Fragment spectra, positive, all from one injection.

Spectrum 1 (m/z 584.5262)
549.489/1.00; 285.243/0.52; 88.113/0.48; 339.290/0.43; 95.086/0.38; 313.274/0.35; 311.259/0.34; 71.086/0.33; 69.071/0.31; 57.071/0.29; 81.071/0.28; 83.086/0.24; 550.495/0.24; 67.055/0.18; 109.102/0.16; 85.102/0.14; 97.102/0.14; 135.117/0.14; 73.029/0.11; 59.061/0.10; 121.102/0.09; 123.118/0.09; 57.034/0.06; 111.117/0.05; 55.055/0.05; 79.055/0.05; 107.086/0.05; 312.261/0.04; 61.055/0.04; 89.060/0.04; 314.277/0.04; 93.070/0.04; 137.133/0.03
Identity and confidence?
Neutral losses: H2O + NH3 to 549.489. The ion is C35H70NO5+. A better scan would help confirm this. Eluted at 13.5 min.

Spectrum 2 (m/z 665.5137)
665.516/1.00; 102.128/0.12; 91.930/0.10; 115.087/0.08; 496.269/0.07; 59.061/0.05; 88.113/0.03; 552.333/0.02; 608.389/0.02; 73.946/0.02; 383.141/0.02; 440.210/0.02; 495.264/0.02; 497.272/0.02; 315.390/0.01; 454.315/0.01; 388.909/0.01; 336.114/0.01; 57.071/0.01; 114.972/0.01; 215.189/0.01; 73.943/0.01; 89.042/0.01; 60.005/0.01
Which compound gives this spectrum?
Best ion formula, uncertain: C41H70NaO5+. This ion alone may not settle the call. Eluted at 13.4 min.

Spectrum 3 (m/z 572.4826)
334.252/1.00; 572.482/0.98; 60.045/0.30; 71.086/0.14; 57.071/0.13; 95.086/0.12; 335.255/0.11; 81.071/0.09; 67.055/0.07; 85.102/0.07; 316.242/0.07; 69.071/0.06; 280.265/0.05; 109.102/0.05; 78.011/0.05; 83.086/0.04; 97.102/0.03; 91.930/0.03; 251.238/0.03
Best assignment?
Small ions: 95.086 C7H11+, 81.071 C6H9+, 71.086 C5H11+, 60.045 C2H6NO+, 57.071 C4H9+. Formula candidates: C33H67NO4P+ 0.10. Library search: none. Eluted at 13.4 min.

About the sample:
Source: Homo sapiens
MS platform: Q-Exactive
Preparation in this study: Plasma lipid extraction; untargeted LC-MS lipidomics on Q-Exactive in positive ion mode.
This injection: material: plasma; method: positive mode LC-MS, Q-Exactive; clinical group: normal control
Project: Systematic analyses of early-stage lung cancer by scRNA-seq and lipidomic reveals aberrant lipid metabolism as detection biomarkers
